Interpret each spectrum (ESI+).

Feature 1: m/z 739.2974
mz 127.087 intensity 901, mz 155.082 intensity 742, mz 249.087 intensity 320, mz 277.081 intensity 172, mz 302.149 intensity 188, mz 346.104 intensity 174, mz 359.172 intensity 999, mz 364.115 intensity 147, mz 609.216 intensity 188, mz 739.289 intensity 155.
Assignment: No annotation. tR 2.1 min.

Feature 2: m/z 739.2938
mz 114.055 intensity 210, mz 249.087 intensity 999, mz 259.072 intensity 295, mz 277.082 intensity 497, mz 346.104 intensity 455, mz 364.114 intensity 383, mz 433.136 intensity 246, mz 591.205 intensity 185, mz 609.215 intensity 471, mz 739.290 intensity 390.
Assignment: [M+H]+ of C30H42N8O14; a weak lead is Amychelin, O=CN(O)CCCC(NC(=O)C(CO)NC(=O)C(CO)NC(=O)C(CO)NC(=O)C1COC(c2ccccc2O)=N1)C(=O)NC1CCCN(O)C1=O or something close to it. Likely class: Carboxylic acids and derivatives. Confidence 0.52. tR 2.1 min.
Ranked candidates for C30H42N8O14 [M+H]+: Amychelin, O=CN(O)CCCC(NC(=O)C(CO)NC(=O)C(CO)NC(=O)C(CO)NC(=O)C1COC(c2ccccc2O)=N1)C(=O)NC1CCCN(O)C1=O 0.42 | something else 0.58

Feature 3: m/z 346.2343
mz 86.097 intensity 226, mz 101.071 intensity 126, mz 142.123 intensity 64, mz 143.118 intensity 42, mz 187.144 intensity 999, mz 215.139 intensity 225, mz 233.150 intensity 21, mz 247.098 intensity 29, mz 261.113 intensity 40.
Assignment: [M+H]+ of C16H31N3O5; a weak lead is Thr-Ile-Leu, CCC(C)C(NC(=O)C(N)C(C)O)C(=O)NC(CC(C)C)C(=O)O or something close to it. Confidence 0.51. tR 2.2 min.
Ranked candidates for C16H31N3O5 [M+H]+: Thr-Ile-Leu, CCC(C)C(NC(=O)C(N)C(C)O)C(=O)NC(CC(C)C)C(=O)O 0.09 | Thr-Ile-Ile, CCC(C)C(NC(=O)C(NC(=O)C(N)C(C)O)C(C)CC)C(=O)O 0.05 | Thr-Leu-Leu, CC(C)CC(NC(=O)C(CC(C)C)NC(=O)C(N)C(C)O)C(=O)O 0.05 | Thr-Leu-Ile, CCC(C)C(NC(=O)C(CC(C)C)NC(=O)C(N)C(C)O)C(=O)O 0.04 | something else 0.77

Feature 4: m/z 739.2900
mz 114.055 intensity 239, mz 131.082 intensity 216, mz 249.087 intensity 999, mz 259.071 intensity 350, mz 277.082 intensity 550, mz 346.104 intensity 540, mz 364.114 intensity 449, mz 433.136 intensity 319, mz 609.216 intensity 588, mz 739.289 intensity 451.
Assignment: [M+H]+ of C30H42N8O14; a weak lead is Amychelin, O=CN(O)CCCC(NC(=O)C(CO)NC(=O)C(CO)NC(=O)C(CO)NC(=O)C1COC(c2ccccc2O)=N1)C(=O)NC1CCCN(O)C1=O or something close to it. Confidence 0.52. tR 2.2 min.
Ranked candidates for C30H42N8O14 [M+H]+: Amychelin, O=CN(O)CCCC(NC(=O)C(CO)NC(=O)C(CO)NC(=O)C(CO)NC(=O)C1COC(c2ccccc2O)=N1)C(=O)NC1CCCN(O)C1=O 0.42 | something else 0.58

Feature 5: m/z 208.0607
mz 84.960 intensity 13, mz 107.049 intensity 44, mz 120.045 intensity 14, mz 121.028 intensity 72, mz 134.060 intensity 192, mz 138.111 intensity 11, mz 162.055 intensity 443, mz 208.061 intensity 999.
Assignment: Tentatively O=C(O)C1COC(c2ccccc2O)=N1 (C10H9NO4, [M+H]+). Confidence 0.62. tR 2.2 min.
Ranked candidates for C10H9NO4 [M+H]+: O=C(O)C1COC(c2ccccc2O)=N1 0.62 | O=C(O)C1COC(c2ccc(O)cc2)=N1 0.09 | 5-oxo-3,4-dihydro-2H-1,4-benzoxazepine-3-carboxylic acid, O=C1NC(C(=O)O)COc2ccccc21 0.03 | something else 0.26

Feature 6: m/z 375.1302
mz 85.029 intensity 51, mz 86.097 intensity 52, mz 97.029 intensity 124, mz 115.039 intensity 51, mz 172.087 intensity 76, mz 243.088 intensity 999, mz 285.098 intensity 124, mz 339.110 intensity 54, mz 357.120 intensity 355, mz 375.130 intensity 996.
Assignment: C17H19N4O6+; most likely C17H18N4O6 as [M+H]+. No structure assigned. Likely class: Pteridines and derivatives. Confidence 0.97. tR 2.2 min.
Ranked candidates for C17H18N4O6 [M+H]+: Vitamin B2 aldehyde, Cc1cc2nc3c(=O)[nH]c(=O)nc-3n(CC(O)C(O)C(O)C=O)c2cc1C 0.30 | Cc1cc2nc3c(=O)[nH]c(=O)nc-3n(CC3OC(O)C(O)C3O)c2cc1C 0.14 | something else 0.56

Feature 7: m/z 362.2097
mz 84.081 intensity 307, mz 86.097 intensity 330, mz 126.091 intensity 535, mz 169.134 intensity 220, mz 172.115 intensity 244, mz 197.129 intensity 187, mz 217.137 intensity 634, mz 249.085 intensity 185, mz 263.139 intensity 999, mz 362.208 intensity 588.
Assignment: Fragments with one fitting formula: 86.097 C5H12N+, 84.081 C5H10N+. Commonly read as 86.097 (leucine or isoleucine immonium), 84.081 (lysine or pipecolate immonium), though other structures fit. tR 2.2 min.

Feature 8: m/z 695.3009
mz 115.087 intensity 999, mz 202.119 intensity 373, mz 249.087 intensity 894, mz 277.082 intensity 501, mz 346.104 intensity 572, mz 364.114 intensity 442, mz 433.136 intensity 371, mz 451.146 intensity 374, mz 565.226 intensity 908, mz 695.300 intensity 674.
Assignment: Formula candidates: C28H47N4O16+ (score 0.34, explains 100%); C39H44N4O6P+ (score 0.09, explains 100%). Fragments with one fitting formula: 115.087 C5H11N2O+. tR 2.2 min.

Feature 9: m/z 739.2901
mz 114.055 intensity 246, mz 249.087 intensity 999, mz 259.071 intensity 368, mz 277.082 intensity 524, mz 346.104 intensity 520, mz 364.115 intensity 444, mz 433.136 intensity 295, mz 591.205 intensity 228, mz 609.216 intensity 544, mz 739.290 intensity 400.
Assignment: [M+H]+ of C30H42N8O14; a weak lead is Amychelin, O=CN(O)CCCC(NC(=O)C(CO)NC(=O)C(CO)NC(=O)C(CO)NC(=O)C1COC(c2ccccc2O)=N1)C(=O)NC1CCCN(O)C1=O or something close to it. Confidence 0.52. tR 2.3 min.
Ranked candidates for C30H42N8O14 [M+H]+: Amychelin, O=CN(O)CCCC(NC(=O)C(CO)NC(=O)C(CO)NC(=O)C(CO)NC(=O)C1COC(c2ccccc2O)=N1)C(=O)NC1CCCN(O)C1=O 0.42 | something else 0.58

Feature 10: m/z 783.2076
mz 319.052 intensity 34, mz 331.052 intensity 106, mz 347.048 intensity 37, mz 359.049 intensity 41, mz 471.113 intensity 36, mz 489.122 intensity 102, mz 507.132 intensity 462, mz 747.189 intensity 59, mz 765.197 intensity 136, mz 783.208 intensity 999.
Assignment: Neutral losses: H2O to 765.197, 2 H2O to 747.189. tR 2.3 min.

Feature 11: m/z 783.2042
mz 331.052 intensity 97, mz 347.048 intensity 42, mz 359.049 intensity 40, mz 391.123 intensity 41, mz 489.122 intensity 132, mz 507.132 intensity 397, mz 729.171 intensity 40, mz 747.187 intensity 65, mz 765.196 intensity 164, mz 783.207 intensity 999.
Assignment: Neutral losses: H2O to 765.196, 3 H2O to 729.171. tR 2.3 min.

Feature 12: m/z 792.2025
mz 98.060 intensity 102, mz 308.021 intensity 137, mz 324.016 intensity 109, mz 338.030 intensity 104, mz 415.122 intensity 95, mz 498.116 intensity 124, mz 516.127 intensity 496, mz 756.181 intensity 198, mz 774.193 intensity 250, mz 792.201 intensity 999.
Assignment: Neutral losses: H2O to 774.193, 2 H2O to 756.181. tR 2.3 min.

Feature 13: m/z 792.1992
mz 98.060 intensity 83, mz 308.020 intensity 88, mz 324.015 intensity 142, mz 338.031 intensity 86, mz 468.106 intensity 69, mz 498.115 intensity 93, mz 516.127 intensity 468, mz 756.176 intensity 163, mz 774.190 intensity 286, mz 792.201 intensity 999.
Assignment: Neutral losses: H2O to 774.190, 2 H2O to 756.176. tR 2.4 min.

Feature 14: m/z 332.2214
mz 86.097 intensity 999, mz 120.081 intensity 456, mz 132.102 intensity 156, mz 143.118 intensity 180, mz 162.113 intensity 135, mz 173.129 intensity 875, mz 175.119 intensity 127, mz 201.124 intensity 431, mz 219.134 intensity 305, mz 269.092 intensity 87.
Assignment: Best ion formula, uncertain: C20H30NO3+. This spectrum alone may not be enough to confirm it. Confidence 0.55. tR 2.4 min.

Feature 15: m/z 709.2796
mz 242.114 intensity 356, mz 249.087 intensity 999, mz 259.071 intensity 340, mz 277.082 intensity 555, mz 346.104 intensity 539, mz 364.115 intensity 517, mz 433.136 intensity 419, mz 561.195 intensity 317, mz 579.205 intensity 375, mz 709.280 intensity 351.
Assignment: Formula candidates: C28H45N4O17+ (score 0.28, explains 100%); C33H45N2O15+ (score 0.08, explains 100%). tR 2.4 min.

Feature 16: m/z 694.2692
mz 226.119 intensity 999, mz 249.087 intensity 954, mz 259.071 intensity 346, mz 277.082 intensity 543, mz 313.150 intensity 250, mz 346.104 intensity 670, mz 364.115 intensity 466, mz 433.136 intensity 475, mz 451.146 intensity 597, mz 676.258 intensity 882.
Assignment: C29H40N7O13+; most likely C29H39N7O13 as [M+H]+. No structure assigned. Confidence 0.85. tR 2.4 min.

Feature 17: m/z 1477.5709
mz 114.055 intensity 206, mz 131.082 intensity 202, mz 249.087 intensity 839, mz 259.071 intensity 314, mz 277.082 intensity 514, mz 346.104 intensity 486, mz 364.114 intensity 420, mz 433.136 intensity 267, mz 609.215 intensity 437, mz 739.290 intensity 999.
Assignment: The ion at 739.290 would be the monomer if this is a proton-bound dimer. Fragments with one fitting formula: 131.082 C5H11N2O2+, 114.055 C5H8NO2+. tR 2.4 min.

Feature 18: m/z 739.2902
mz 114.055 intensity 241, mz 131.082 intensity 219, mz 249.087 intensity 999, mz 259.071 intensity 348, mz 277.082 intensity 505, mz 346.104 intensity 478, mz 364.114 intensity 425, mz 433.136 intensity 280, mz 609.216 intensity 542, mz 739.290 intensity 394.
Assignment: [M+H]+ of C30H42N8O14; a weak lead is Amychelin, O=CN(O)CCCC(NC(=O)C(CO)NC(=O)C(CO)NC(=O)C(CO)NC(=O)C1COC(c2ccccc2O)=N1)C(=O)NC1CCCN(O)C1=O or something close to it. Likely class: Carboxylic acids and derivatives. Confidence 0.52. tR 2.5 min.
Ranked candidates for C30H42N8O14 [M+H]+: Amychelin, O=CN(O)CCCC(NC(=O)C(CO)NC(=O)C(CO)NC(=O)C(CO)NC(=O)C1COC(c2ccccc2O)=N1)C(=O)NC1CCCN(O)C1=O 0.42 | something else 0.58

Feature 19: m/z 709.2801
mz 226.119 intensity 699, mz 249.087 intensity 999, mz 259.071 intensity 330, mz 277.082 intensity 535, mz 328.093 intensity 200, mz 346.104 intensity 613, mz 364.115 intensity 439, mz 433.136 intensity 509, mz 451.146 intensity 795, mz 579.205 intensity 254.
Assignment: Not annotated. tR 2.5 min.

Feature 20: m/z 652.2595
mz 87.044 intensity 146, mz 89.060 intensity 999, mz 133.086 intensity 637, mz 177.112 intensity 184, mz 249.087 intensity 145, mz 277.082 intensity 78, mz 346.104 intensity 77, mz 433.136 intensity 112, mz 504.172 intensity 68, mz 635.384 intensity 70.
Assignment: C27H38N7O12+; most likely C27H37N7O12 as [M+H]+. No structure assigned. This scan alone may not settle the call. Confidence 0.87. tR 2.5 min.
Ranked candidates for C27H37N7O12 [M+H]+: CC(NC(=O)C(CO)NC(=O)C(CO)NC(=O)C(CO)NC(=O)C1COC(c2ccccc2O)=N1)C(=O)NC1CCCN(O)C1=O (in silico) 0.13 | something else 0.87

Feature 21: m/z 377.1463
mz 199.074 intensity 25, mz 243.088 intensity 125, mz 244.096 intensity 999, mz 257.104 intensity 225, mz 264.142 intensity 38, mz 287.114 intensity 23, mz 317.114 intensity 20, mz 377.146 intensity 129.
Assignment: Tentatively Riboflavin, Cc1cc2nc3c(=O)[nH]c(=O)nc-3n(CC(O)C(O)C(O)CO)c2cc1C (C17H20N4O6, [M+H]+). This scan alone may not settle the call. Confidence 0.65. tR 2.5 min.
Ranked candidates for C17H20N4O6 [M+H]+: Riboflavin, Cc1cc2nc3c(=O)[nH]c(=O)nc-3n(CC(O)C(O)C(O)CO)c2cc1C 0.65 | something else 0.35

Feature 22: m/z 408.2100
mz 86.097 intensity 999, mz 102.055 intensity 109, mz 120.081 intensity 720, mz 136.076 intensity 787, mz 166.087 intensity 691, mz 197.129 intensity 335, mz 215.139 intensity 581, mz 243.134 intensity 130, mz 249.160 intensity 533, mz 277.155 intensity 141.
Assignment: Fragments with one fitting formula: 120.081 C8H10N+, 102.055 C4H8NO2+, 86.097 C5H12N+. Commonly read as 120.081 (phenylalanine immonium), 86.097 (leucine or isoleucine immonium), though other structures fit. tR 2.5 min.

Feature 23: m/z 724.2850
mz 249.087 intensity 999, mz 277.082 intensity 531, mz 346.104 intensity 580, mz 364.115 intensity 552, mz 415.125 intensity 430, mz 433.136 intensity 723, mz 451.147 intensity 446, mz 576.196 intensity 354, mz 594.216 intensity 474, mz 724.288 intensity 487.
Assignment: No annotation. tR 2.6 min.

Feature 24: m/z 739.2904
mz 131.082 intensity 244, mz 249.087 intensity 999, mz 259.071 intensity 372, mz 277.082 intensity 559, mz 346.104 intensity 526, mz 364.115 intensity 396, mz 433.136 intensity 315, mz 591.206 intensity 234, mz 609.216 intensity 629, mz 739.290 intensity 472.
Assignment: [M+H]+ of C30H42N8O14; a weak lead is Amychelin, O=CN(O)CCCC(NC(=O)C(CO)NC(=O)C(CO)NC(=O)C(CO)NC(=O)C1COC(c2ccccc2O)=N1)C(=O)NC1CCCN(O)C1=O or something close to it. Likely class: Carboxylic acids and derivatives. Confidence 0.52. tR 2.6 min.
Ranked candidates for C30H42N8O14 [M+H]+: Amychelin, O=CN(O)CCCC(NC(=O)C(CO)NC(=O)C(CO)NC(=O)C(CO)NC(=O)C1COC(c2ccccc2O)=N1)C(=O)NC1CCCN(O)C1=O 0.42 | something else 0.58

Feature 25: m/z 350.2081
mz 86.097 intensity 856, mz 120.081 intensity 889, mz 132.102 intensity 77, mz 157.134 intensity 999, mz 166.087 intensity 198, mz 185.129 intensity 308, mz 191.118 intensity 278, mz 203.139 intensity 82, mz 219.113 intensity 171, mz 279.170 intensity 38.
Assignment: [M+H]+ of C18H27N3O4; a weak lead is Ala-Leu-Phe, CC(C)CC(NC(=O)C(C)N)C(=O)NC(Cc1ccccc1)C(=O)O or something close to it. Likely class: Polypeptides. Confidence 0.53. tR 2.6 min.
Ranked candidates for C18H27N3O4 [M+H]+: Ala-Leu-Phe, CC(C)CC(NC(=O)C(C)N)C(=O)NC(Cc1ccccc1)C(=O)O 0.40 | Ala-Ile-Phe, CCC(C)C(NC(=O)C(C)N)C(=O)NC(Cc1ccccc1)C(=O)O 0.04 | Ala-Phe-Leu, CC(C)CC(NC(=O)C(Cc1ccccc1)NC(=O)C(C)N)C(=O)O 0.03 | something else 0.53

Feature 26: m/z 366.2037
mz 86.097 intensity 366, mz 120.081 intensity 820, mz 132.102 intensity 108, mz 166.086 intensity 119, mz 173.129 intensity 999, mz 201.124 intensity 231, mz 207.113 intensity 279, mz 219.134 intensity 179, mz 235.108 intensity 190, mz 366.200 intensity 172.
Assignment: [M+H]+ of C18H27N3O5; a weak lead is Ser-Leu-Phe, CC(C)CC(NC(=O)C(N)CO)C(=O)NC(Cc1ccccc1)C(=O)O or something close to it. Confidence 0.52. tR 2.6 min.
Ranked candidates for C18H27N3O5 [M+H]+: Ser-Leu-Phe, CC(C)CC(NC(=O)C(N)CO)C(=O)NC(Cc1ccccc1)C(=O)O 0.26 | Ser-Ile-Phe, CCC(C)C(NC(=O)C(N)CO)C(=O)NC(Cc1ccccc1)C(=O)O 0.07 | something else 0.67

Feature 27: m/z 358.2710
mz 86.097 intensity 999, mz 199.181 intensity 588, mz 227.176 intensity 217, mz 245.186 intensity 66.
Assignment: C18H36N3O4+; most likely C18H35N3O4 as [M+H]+. No structure assigned. Confidence 0.99. tR 2.7 min.
Ranked candidates for C18H35N3O4 [M+H]+: Leu-leu-leu, CC(C)CC(N)C(=O)NC(CC(C)C)C(=O)NC(CC(C)C)C(=O)O 0.15 | Ile-Ile-Ile, CCC(C)C(N)C(=O)NC(C(=O)NC(C(=O)O)C(C)CC)C(C)CC 0.04 | something else 0.81

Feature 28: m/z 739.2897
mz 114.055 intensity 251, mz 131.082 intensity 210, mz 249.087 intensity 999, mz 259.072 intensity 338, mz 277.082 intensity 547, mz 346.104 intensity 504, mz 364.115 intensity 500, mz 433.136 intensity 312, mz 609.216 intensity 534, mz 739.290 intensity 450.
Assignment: [M+H]+ of C30H42N8O14; a weak lead is Amychelin, O=CN(O)CCCC(NC(=O)C(CO)NC(=O)C(CO)NC(=O)C(CO)NC(=O)C1COC(c2ccccc2O)=N1)C(=O)NC1CCCN(O)C1=O or something close to it. Confidence 0.52. tR 2.7 min.
Ranked candidates for C30H42N8O14 [M+H]+: Amychelin, O=CN(O)CCCC(NC(=O)C(CO)NC(=O)C(CO)NC(=O)C(CO)NC(=O)C1COC(c2ccccc2O)=N1)C(=O)NC1CCCN(O)C1=O 0.42 | something else 0.58

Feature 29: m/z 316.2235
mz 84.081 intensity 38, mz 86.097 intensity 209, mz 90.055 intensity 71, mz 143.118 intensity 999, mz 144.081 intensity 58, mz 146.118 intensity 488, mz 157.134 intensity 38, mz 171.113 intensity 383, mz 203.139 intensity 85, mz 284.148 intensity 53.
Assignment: C15H30N3O4+; most likely C15H29N3O4 as [M+H]+. No structure assigned. This scan alone may not settle the call. Confidence 0.87. tR 2.7 min.
Ranked candidates for C15H29N3O4 [M+H]+: Leu-Ala-Leu, CC(C)CC(N)C(=O)NC(C)C(=O)NC(CC(C)C)C(=O)O 0.11 | something else 0.89

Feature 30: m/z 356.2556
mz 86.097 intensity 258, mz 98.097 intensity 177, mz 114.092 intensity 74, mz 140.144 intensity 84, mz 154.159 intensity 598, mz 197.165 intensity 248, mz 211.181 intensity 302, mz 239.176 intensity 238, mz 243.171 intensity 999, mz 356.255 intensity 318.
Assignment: C18H34N3O4+; most likely C18H33N3O4 as [M+H]+. No structure assigned. Confidence 0.78. tR 2.7 min.

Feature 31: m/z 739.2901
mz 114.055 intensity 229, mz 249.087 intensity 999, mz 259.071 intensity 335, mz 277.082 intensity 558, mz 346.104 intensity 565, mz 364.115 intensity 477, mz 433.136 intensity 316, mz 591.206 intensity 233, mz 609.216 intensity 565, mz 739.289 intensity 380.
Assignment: [M+H]+ of C30H42N8O14; a weak lead is Amychelin, O=CN(O)CCCC(NC(=O)C(CO)NC(=O)C(CO)NC(=O)C(CO)NC(=O)C1COC(c2ccccc2O)=N1)C(=O)NC1CCCN(O)C1=O or something close to it. Likely class: Carboxylic acids and derivatives. Confidence 0.52. tR 2.8 min.
Ranked candidates for C30H42N8O14 [M+H]+: Amychelin, O=CN(O)CCCC(NC(=O)C(CO)NC(=O)C(CO)NC(=O)C(CO)NC(=O)C1COC(c2ccccc2O)=N1)C(=O)NC1CCCN(O)C1=O 0.42 | something else 0.58

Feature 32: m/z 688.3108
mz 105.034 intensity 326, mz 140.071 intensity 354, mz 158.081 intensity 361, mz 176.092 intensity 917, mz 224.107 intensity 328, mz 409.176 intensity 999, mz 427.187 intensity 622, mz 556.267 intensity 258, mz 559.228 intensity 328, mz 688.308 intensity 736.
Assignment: Formula candidates: C32H51NO13P+ (score 0.37, explains 100%). Neutral losses: C5H8O4 to 556.267. Fragments with one fitting formula: 158.081 C7H12NO3+. tR 2.9 min.

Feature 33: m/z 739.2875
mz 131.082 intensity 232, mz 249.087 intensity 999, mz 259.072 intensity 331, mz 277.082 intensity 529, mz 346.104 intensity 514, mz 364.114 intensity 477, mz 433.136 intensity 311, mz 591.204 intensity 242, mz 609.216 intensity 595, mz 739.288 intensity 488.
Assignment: [M+H]+ of C30H42N8O14; a weak lead is Amychelin, O=CN(O)CCCC(NC(=O)C(CO)NC(=O)C(CO)NC(=O)C(CO)NC(=O)C1COC(c2ccccc2O)=N1)C(=O)NC1CCCN(O)C1=O or something close to it. Confidence 0.52. tR 2.9 min.
Ranked candidates for C30H42N8O14 [M+H]+: Amychelin, O=CN(O)CCCC(NC(=O)C(CO)NC(=O)C(CO)NC(=O)C(CO)NC(=O)C1COC(c2ccccc2O)=N1)C(=O)NC1CCCN(O)C1=O 0.42 | something else 0.58

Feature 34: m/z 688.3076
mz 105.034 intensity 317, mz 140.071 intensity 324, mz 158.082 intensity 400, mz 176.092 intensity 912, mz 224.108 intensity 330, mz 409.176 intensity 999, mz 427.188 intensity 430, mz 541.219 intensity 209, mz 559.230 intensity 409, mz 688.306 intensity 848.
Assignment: Fragments with one fitting formula: 158.082 C7H12NO3+. tR 2.9 min.

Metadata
Organism: Amycolatopsis
Instrument: Q-Exactive
Preparation in this study: Cell culture extracts analysed by LC-MS/MS on a Q-Exactive instrument.
Study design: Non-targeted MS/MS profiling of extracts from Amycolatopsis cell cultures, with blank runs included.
Material: cell culture extract
Method: Q-Exactive LC-MS/MS
Title: Amycolatopsis Extracts
Repository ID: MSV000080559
